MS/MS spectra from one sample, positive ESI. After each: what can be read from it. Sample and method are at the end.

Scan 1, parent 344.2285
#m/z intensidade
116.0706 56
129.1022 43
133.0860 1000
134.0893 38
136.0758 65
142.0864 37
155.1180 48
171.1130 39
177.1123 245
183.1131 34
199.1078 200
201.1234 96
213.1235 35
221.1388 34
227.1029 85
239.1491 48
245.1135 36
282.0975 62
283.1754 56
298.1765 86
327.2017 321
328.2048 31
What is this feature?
[M+NH4]+ of C14H30O8, probably heptaethylene glycol, OCCOCCOCCOCCOCCOCCOCCO. Likely class: Organooxygen compounds. Confidence 0.78. Retention time: 2.0 min.
Ranked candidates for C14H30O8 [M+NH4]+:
  heptaethylene glycol, OCCOCCOCCOCCOCCOCCOCCO 0.78
  something else 0.22
Fragment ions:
  m/z 133.0860 C6H13O3+ from *CCOCCOCCO
  m/z 177.1123 C8H17O4+ from *CCOCCOCCOCCO
  m/z 239.1491 C10H23O6+ from *OCCOCCOCCOCCOCCO
  m/z 283.1754 C12H27O7+ from *OCCOCCOCCOCCOCCOCCO
  m/z 327.2017 C14H31O8+

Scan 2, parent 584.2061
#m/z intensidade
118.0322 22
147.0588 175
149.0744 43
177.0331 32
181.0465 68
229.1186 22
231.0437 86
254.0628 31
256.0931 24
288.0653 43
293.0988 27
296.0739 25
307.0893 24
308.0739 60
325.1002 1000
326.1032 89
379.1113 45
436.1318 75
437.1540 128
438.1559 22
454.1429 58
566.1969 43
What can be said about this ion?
Tentative composition C21H38N5O10S2+. Confidence 0.52. Retention time: 1.4 min.
Fragment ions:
  m/z 147.0588 C5H11N2OS+
  m/z 149.0744 C5H13N2OS+
  m/z 454.1429 C15H28N5O7S2+
  m/z 566.1969 C21H36N5O9S2+

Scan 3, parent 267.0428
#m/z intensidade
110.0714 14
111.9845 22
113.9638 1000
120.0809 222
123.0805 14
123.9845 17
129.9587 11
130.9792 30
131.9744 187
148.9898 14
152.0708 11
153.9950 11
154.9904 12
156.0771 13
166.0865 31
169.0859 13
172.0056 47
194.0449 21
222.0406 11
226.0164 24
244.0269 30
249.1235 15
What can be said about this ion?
Likely iron adduct ion: FeC10H15N2O3+. A better scan would help confirm this. Confidence 0.79. Retention time: 1.4 min.

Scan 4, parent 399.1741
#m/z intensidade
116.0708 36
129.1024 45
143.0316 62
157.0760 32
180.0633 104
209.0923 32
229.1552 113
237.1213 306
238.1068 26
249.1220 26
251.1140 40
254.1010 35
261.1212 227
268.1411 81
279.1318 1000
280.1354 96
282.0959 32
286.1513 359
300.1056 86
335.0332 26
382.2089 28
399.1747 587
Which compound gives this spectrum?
C16H28N2NaO8+; most likely C16H28N2O8 as [M+Na]+. No structure assigned. Confidence 0.89. Retention time: 1.8 min.
Fragment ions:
  m/z 129.1024 C6H13N2O+
  m/z 143.0316 C4H8NaO4+
  m/z 180.0633 C7H11NNaO3+
  m/z 229.1552 C11H21N2O3+
  m/z 237.1213 C10H18N2NaO3+
  m/z 261.1212 C12H18N2NaO3+
  m/z 279.1318 C12H20N2NaO4+
  m/z 300.1056 C11H19NNaO7+
  m/z 399.1747 precursor

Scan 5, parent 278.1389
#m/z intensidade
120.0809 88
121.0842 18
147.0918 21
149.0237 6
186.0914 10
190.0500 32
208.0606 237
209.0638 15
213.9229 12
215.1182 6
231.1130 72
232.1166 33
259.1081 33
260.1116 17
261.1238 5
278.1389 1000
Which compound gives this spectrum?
Tentative composition C15H20NO4+. This ion alone may not settle the call. Confidence 0.80. Retention time: 2.0 min.
Fragment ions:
  m/z 186.0914 C12H12NO+
  m/z 190.0500 C10H8NO3+
  m/z 208.0606 C10H10NO4+
  m/z 278.1389 precursor

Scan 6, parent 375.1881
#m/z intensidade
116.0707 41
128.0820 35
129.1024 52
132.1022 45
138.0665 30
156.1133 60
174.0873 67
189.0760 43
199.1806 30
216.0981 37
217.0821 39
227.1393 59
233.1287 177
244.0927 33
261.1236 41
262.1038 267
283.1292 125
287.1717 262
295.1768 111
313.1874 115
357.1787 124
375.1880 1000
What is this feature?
Tentative composition C15H27N4O7+. Confidence 0.64. Retention time: 1.6 min.
Fragment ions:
  m/z 116.0707 C5H10NO2+
  m/z 128.0820 C5H10N3O+
  m/z 129.1024 C6H13N2O+
  m/z 132.1022 C6H14NO2+
  m/z 138.0665 C6H8N3O+
  m/z 156.1133 C7H14N3O+
  m/z 174.0873 C6H12N3O3+
  m/z 189.0760 C8H13O5+
  m/z 199.1806 C11H23N2O+
  m/z 216.0981 C8H14N3O4+
  m/z 217.0821 C8H13N2O5+
  m/z 227.1393 C11H19N2O3+
  m/z 233.1287 C13H17N2O2+
  m/z 244.0927 C9H14N3O5+
  m/z 261.1236 C14H17N2O3+
  m/z 262.1038 C9H16N3O6+
  m/z 283.1292 C13H19N2O5+
  m/z 287.1717 C12H23N4O4+
  m/z 295.1768 C14H23N4O3+
  m/z 313.1874 C14H25N4O4+
  m/z 375.1880 precursor

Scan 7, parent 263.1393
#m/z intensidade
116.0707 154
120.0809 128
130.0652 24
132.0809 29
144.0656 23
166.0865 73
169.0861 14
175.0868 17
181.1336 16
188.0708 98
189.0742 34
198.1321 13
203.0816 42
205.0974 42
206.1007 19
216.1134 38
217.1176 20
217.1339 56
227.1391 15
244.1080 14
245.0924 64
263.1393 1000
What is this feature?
Tentative composition C14H19N2O3+. Likely class: Carboxylic acids and derivatives. Possibly formed in the source. Confidence 0.84. Retention time: 1.7 min.
Fragment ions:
  m/z 116.0707 C5H10NO2+
  m/z 130.0652 C9H8N+
  m/z 132.0809 C9H10N+
  m/z 144.0656 C6H10NO3+
  m/z 166.0865 C9H12NO2+
  m/z 169.0861 C9H13O3+
  m/z 175.0868 C10H11N2O+
  m/z 181.1336 C10H17N2O+
  m/z 188.0708 C11H10NO2+
  m/z 203.0816 C11H11N2O2+
  m/z 205.0974 C11H13N2O2+
  m/z 217.1339 C13H17N2O+
  m/z 263.1393 precursor

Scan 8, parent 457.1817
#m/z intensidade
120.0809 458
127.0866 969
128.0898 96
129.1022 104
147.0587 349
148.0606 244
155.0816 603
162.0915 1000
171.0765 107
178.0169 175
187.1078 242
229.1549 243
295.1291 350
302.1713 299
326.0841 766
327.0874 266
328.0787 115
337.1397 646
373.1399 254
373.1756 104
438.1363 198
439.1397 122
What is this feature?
C20H29N2O10+; most likely C20H28N2O10 as [M+H]+. No structure assigned. A better scan would help confirm this. Confidence 0.78. Retention time: 1.9 min.
Fragment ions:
  m/z 127.0866 C6H11N2O+
  m/z 129.1022 C6H13N2O+
  m/z 148.0606 C5H10NO4+
  m/z 155.0816 C7H11N2O2+
  m/z 162.0915 C10H12NO+
  m/z 171.0765 C7H11N2O3+
  m/z 187.1078 C8H15N2O3+
  m/z 229.1549 C11H21N2O3+
  m/z 295.1291 C14H19N2O5+
  m/z 328.0787 C14H16O9+•
  m/z 337.1397 C16H21N2O6+
  m/z 373.1399 C19H21N2O6+

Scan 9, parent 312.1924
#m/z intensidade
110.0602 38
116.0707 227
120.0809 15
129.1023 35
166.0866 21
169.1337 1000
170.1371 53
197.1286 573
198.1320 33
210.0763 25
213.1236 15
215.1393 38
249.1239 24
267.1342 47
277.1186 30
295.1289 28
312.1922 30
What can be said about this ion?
Tentatively Pro-Val-Pro, CC(C)C(NC(=O)C1CCCN1)C(=O)N1CCCC1C(=O)O or a related isomer (C15H25N3O4, [M+H]+). Likely class: Carboxylic acids and derivatives. Confidence 0.52. Retention time: 1.8 min.
Ranked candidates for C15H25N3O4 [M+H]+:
  Pro-Val-Pro, CC(C)C(NC(=O)C1CCCN1)C(=O)N1CCCC1C(=O)O 0.29
  Val-pro-pro, CC(C)C(N)C(=O)N1CCCC1C(=O)N1CCCC1C(=O)O 0.11
  something else 0.60
Fragment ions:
  m/z 116.0707 C5H10NO2+
  m/z 169.1337 C9H17N2O+
  m/z 197.1286 C10H17N2O2+
  m/z 267.1342 C13H19N2O4+
  m/z 312.1922 precursor

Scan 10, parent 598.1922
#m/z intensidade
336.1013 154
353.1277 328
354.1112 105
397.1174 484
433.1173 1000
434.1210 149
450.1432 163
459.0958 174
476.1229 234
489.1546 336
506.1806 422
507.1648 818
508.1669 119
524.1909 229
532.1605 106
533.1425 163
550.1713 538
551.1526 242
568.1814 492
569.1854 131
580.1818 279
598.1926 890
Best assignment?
Precursor loses H2O to 580.1818, CH2O to 568.1814, C2H2O3 to 524.1909. Candidate ion formulas, none certain: C22H36N3O14S+ (score 0.15, explains 97%). Retention time: 1.5 min.

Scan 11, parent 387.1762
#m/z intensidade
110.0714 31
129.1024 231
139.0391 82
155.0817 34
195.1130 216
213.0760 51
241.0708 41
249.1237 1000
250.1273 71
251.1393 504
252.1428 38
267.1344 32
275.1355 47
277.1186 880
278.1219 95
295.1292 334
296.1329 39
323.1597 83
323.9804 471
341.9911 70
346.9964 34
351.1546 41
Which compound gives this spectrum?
Tentative composition C17H27N2O8+. Confidence 0.56. Retention time: 1.8 min.
Fragment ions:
  m/z 129.1024 C6H13N2O+
  m/z 139.0391 C7H7O3+
  m/z 195.1130 C10H15N2O2+
  m/z 213.0760 C10H13O5+
  m/z 241.0708 C11H13O6+
  m/z 249.1237 C13H17N2O3+
  m/z 251.1393 C13H19N2O3+
  m/z 277.1186 C14H17N2O4+
  m/z 295.1292 C14H19N2O5+
  m/z 323.1597 C16H23N2O5+
  m/z 351.1546 C17H23N2O6+

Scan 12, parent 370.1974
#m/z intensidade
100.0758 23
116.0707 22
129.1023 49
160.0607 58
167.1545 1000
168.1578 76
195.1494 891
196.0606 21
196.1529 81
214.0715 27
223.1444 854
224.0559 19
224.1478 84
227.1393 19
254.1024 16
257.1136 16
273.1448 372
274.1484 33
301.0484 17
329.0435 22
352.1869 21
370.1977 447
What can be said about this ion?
C17H28N3O6+; most likely C17H27N3O6 as [M+H]+. No structure assigned. Confidence 0.89. Retention time: 1.4 min.
Fragment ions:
  m/z 129.1023 C6H13N2O+
  m/z 160.0607 C6H10NO4+
  m/z 167.1545 C10H19N2+
  m/z 195.1494 C11H19N2O+
  m/z 223.1444 C12H19N2O2+
  m/z 273.1448 C12H21N2O5+
  m/z 370.1977 precursor

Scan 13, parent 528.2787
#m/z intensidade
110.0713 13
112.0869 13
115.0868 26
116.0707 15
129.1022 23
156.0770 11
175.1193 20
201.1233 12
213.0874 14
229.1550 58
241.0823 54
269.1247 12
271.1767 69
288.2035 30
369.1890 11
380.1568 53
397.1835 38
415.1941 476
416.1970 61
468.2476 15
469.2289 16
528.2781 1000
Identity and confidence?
C22H38N7O8+; most likely C22H37N7O8 as [M+H]+. No structure assigned. Confidence 0.77. Retention time: 1.8 min.
Fragment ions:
  m/z 115.0868 C5H11N2O+
  m/z 129.1022 C6H13N2O+
  m/z 175.1193 C6H15N4O2+
  m/z 229.1550 C11H21N2O3+
  m/z 241.0823 C10H13N2O5+
  m/z 271.1767 C12H23N4O3+
  m/z 288.2035 C12H26N5O3+
  m/z 380.1568 C16H22N5O6+
  m/z 397.1835 C16H25N6O6+
  m/z 415.1941 C16H27N6O7+
  m/z 528.2781 precursor

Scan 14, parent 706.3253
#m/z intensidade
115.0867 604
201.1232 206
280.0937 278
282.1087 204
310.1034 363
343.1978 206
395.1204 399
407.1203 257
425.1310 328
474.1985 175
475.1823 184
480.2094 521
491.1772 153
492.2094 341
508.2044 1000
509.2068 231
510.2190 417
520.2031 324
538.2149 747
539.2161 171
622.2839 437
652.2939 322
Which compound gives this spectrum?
Precursor loses 3 H2O to 652.2939. Fragments with one fitting formula: 115.0867 C5H11N2O+. Retention time: 1.5 min.

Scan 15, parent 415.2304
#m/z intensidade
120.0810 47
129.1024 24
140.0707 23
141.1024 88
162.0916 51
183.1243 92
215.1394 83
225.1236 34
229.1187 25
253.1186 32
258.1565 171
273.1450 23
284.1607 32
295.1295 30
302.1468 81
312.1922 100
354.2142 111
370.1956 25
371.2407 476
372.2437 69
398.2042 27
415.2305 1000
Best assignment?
Precursor loses CO2 to 371.2407. Candidate ion formulas, none certain: C17H31N6O6+ (score 0.60, explains 95%). Top candidate: [M+H]+ of C17H30N6O6. Assuming C17H31N6O6+: fragment formulas: 398.2042 C17H28N5O6+, 371.2407 C16H31N6O4+, 354.2142 C16H28N5O4+, 312.1922 C15H26N3O4+, 302.1468 C11H20N5O5+, 295.1295 C14H19N2O5+, 284.1607 C13H22N3O4+, 273.1450 C12H21N2O5+, 258.1565 C10H20N5O3+, 253.1186 C12H17N2O4+, 229.1187 C10H17N2O4+, 225.1236 C11H17N2O3+, 215.1394 C10H19N2O3+, 183.1243 C8H15N4O+, 162.0916 C10H12NO+, 141.1024 C7H13N2O+, 140.0707 C7H10NO2+, 129.1024 C6H13N2O+. Retention time: 1.4 min.

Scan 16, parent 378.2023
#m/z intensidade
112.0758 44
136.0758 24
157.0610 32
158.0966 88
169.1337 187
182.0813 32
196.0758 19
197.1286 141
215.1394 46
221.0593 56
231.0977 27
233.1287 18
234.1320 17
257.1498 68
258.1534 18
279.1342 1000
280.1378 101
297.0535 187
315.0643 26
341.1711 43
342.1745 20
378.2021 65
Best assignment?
Tentatively Val-Pro-Tyr, CC(C)C(N)C(=O)N1CCCC1C(=O)NC(Cc1ccc(O)cc1)C(=O)O or a related isomer (C19H27N3O5, [M+H]+). Likely class: Carboxylic acids and derivatives. Confidence 0.64. Retention time: 1.8 min.
Ranked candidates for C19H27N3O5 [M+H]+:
  Val-Pro-Tyr, CC(C)C(N)C(=O)N1CCCC1C(=O)NC(Cc1ccc(O)cc1)C(=O)O 0.64
  something else 0.36
Fragment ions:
  m/z 112.0758 C6H10NO+
  m/z 158.0966 C11H12N+
  m/z 169.1337 C9H17N2O+
  m/z 197.1286 C10H17N2O2+
  m/z 215.1394 C10H19N2O3+
  m/z 257.1498 C12H21N2O4+
  m/z 279.1342 C14H19N2O4+
  m/z 378.2021 precursor

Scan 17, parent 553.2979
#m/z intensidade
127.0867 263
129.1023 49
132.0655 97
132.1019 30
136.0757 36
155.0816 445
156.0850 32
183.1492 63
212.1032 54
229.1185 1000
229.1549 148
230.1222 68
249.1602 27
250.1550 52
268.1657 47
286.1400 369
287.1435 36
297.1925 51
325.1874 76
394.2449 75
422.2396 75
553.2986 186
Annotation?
C25H41N6O8+; most likely C25H40N6O8 as [M+H]+. No structure assigned. Likely class: Polypeptides. Confidence 0.90. Retention time: 1.7 min.
Fragment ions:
  m/z 127.0867 C6H11N2O+
  m/z 129.1023 C6H13N2O+
  m/z 132.0655 C5H10NO3+
  m/z 155.0816 C7H11N2O2+
  m/z 183.1492 C10H19N2O+
  m/z 212.1032 C9H14N3O3+
  m/z 229.1185 C10H17N2O4+
  m/z 229.1549 C11H21N2O3+
  m/z 250.1550 C13H20N3O2+
  m/z 268.1657 C13H22N3O3+
  m/z 286.1400 C12H20N3O5+
  m/z 297.1925 C14H25N4O3+
  m/z 325.1874 C15H25N4O4+
  m/z 422.2396 C20H32N5O5+
  m/z 553.2986 precursor

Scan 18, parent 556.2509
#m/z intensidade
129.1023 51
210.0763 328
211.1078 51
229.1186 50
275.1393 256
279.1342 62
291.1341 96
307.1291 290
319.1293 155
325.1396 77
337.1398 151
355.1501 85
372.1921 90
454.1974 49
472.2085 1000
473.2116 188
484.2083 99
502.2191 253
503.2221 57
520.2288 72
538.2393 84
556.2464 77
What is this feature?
Precursor loses 3 H2O to 502.2191. Fragments with one fitting formula: 129.1023 C6H13N2O+. Candidate ion formulas, none certain: C25H38N3O11+ (score 0.22, explains 100%). Retention time: 1.9 min.

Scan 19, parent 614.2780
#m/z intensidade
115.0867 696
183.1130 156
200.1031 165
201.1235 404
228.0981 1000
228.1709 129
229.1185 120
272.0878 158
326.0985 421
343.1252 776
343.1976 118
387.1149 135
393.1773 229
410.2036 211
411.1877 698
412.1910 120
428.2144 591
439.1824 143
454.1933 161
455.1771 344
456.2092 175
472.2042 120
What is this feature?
Fragments with one fitting formula: 115.0867 C5H11N2O+. Retention time: 1.6 min.

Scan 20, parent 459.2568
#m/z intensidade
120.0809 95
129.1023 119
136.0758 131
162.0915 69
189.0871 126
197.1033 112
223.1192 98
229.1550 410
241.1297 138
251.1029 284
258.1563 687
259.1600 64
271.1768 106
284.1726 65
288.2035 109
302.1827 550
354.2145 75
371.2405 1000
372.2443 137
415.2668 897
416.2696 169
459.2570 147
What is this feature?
Precursor loses CO2 to 415.2668. Fragments with one fitting formula: 136.0758 C8H10NO+, 129.1023 C6H13N2O+. Candidate ion formulas, none certain: C19H35N6O7+ (score 0.32, explains 96%). Retention time: 1.9 min.

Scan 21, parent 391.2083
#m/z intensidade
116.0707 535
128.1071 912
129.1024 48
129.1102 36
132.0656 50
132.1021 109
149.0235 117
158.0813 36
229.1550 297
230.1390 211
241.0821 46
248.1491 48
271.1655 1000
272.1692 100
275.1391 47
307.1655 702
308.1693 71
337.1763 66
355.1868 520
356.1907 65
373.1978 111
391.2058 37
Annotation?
Tentative composition C17H31N2O8+. A better scan would help confirm this. Confidence 0.73. Retention time: 1.6 min.
Fragment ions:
  m/z 116.0707 C5H10NO2+
  m/z 128.1071 C7H14NO+
  m/z 129.1024 C6H13N2O+
  m/z 132.0656 C5H10NO3+
  m/z 132.1021 C6H14NO2+
  m/z 149.0235 C8H5O3+
  m/z 229.1550 C11H21N2O3+
  m/z 230.1390 C11H20NO4+
  m/z 248.1491 C11H22NO5+
  m/z 271.1655 C13H23N2O4+
  m/z 275.1391 C15H19N2O3+
  m/z 307.1655 C16H23N2O4+
  m/z 337.1763 C17H25N2O5+
  m/z 355.1868 C17H27N2O6+
  m/z 373.1978 C17H29N2O7+
  m/z 391.2058 precursor

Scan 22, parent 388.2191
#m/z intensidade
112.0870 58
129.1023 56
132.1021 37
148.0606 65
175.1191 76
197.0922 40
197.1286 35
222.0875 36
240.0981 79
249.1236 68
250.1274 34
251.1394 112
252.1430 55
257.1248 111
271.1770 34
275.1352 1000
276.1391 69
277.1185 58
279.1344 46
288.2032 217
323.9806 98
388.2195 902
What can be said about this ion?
Tentative composition C16H30N5O6+. A better scan would help confirm this. Confidence 0.69. Retention time: 1.8 min.
Fragment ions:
  m/z 112.0870 C5H10N3+
  m/z 129.1023 C6H13N2O+
  m/z 148.0606 C5H10NO4+
  m/z 175.1191 C6H15N4O2+
  m/z 197.0922 C9H13N2O3+
  m/z 240.0981 C10H14N3O4+
  m/z 249.1236 C13H17N2O3+
  m/z 251.1394 C13H19N2O3+
  m/z 257.1248 C10H17N4O4+
  m/z 275.1352 C10H19N4O5+
  m/z 277.1185 C14H17N2O4+
  m/z 279.1344 C14H19N2O4+
  m/z 288.2032 C12H26N5O3+
  m/z 388.2195 precursor

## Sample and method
Species: Variovorax sp. YR266
Acquired on: Q Exactive
Medium: R2A
Extract: methanol-water (1:1)
Material: culture supernatant
Strain: Variovorax sp. YR266
Method: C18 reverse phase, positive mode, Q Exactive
Study: Populus trees 153 microbial isolates
Keywords: Populus tree, Plant-microbiome
MassIVE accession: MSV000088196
